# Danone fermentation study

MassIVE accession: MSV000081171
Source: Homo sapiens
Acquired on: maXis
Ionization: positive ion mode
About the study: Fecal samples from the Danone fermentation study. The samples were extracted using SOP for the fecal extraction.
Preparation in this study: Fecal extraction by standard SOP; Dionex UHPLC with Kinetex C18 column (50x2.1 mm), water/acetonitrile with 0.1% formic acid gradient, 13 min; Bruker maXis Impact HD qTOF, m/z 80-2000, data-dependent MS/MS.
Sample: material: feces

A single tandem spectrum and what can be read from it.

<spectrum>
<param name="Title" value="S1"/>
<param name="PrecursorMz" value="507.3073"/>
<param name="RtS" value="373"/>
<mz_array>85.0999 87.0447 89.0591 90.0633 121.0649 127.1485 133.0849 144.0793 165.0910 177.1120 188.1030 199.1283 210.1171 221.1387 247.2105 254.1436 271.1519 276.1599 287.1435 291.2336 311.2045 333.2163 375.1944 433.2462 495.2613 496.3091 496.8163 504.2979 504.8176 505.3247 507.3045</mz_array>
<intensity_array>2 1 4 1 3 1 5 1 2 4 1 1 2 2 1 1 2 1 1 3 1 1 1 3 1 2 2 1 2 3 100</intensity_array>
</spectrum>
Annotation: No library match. Formula: undetermined. Small ions: 127.1485 C9H19+, 121.0649 C8H9O+, 89.0591 C4H9O2+, 87.0447 C4H7O2+.
